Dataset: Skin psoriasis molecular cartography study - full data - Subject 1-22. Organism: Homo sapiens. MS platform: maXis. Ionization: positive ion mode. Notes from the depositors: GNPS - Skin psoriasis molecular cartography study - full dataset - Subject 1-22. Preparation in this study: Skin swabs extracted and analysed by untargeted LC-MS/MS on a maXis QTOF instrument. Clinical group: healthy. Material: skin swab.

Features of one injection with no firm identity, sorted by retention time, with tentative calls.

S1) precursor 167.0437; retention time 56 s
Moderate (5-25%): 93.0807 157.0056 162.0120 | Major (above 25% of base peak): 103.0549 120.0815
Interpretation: No formula scored well. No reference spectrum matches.

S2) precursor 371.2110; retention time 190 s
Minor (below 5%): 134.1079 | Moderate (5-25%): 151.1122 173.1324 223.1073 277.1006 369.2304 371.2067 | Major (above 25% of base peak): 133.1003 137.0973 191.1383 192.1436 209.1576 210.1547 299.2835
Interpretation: Losses from the precursor: C6H10O5 to 209.1576. Low-mass fragments fit 173.1324 C13H17+, 151.1122 C10H15O+. No formula scored well. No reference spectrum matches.

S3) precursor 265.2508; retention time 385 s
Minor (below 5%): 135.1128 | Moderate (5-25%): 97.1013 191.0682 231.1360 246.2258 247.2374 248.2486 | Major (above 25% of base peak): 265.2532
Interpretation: Best ion formula, uncertain: C18H33O+. This ion alone may not settle the call.

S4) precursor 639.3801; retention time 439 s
Minor (below 5%): 126.1005 140.0626 169.0392 170.0338 231.1538 295.2587 [C17H36NaO2+] 309.2088 327.2039 335.1501 439.2919 450.1834 497.3151 544.3799 555.4528 610.3449 | Moderate (5-25%): 560.4208 561.4261 | Major (above 25% of base peak): 559.4168 [C29H60NaO8+ loss of SO3]
Interpretation: Ion C29H60NaO11S+, likely [M+Na]+ of C29H60O11S; structure open. Class: Organic sulfuric acids and derivatives.
Candidates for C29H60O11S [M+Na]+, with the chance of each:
  20% CCCCCCCCCCCCCCCOCCOCCOCCOCCOCCOCCOCCOS(=O)(=O)O (in silico)
  80% other

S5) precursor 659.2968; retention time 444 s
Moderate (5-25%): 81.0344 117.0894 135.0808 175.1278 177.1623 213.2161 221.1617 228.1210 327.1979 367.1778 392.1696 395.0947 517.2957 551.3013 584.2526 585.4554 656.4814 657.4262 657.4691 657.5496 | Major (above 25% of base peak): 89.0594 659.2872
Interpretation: Low-mass fragments fit 89.0594 C4H9O2+, 81.0344 C5H5O+. Commonly read as 89.0594 (polyethylene glycol unit), though other structures fit. No formula scored well. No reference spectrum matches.

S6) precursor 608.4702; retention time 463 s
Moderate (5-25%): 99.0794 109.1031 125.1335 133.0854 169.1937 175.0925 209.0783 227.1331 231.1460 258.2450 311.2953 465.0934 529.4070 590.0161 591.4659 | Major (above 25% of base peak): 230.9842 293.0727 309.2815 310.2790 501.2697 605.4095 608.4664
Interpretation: Low-mass fragments fit 169.1937 C12H25+, 125.1335 C9H17+. No formula scored well. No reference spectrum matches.

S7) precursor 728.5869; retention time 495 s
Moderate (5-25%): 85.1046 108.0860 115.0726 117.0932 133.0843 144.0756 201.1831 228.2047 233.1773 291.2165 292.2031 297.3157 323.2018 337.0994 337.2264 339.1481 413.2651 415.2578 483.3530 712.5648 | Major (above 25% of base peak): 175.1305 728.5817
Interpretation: Best ion formula, uncertain: C38H82NO11+. A better scan would help confirm this.

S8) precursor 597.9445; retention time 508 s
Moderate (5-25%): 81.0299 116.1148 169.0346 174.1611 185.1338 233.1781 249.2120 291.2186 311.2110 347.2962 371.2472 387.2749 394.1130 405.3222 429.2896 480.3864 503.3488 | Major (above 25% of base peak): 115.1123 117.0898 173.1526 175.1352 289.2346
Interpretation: Low-mass fragments fit 174.1611 C8H20N3O+, 115.1123 C7H15O+. No formula scored well. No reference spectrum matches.

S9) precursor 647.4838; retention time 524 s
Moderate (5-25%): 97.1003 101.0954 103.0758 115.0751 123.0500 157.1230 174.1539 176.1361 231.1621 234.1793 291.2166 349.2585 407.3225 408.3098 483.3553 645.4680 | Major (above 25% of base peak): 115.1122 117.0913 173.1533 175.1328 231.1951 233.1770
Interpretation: Low-mass fragments fit 157.1230 C9H17O2+, 115.1122 C7H15O+, 103.0758 C5H11O2+, 97.1003 C7H13+. Ranked ion formulas (unconfirmed): C34H67N2O9+, score 0.19. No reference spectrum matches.

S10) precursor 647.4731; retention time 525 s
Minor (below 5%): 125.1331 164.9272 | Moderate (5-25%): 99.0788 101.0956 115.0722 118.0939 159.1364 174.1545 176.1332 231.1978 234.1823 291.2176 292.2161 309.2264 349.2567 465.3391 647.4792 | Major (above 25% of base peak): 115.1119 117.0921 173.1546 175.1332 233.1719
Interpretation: Low-mass fragments fit 173.1546 C10H21O2+, 117.0921 C6H13O2+. No formula scored well. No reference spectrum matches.

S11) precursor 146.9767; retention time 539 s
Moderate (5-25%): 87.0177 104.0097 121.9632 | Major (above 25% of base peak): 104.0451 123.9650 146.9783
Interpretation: Likely inorganic or metal-containing ion. A better scan would help confirm this.

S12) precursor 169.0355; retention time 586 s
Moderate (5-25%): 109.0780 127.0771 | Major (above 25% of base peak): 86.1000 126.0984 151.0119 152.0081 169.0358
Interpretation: Best ion formula, uncertain: C5H5N4O3+.

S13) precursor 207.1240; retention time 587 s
Moderate (5-25%): 148.0869 [C8H10N3+ loss of C2H5NO] 151.0892 164.1174 [C9H14N3+ loss of HNCO] 190.0571 191.9341 | Major (above 25% of base peak): 124.0861 [C6H10N3+ loss of C4H5NO] 165.1140 [C8H13N4+ loss of C2H2O] 207.1253 [precursor]
Interpretation: Ion C10H15N4O+, likely [M+H]+ of C10H14N4O; structure open.
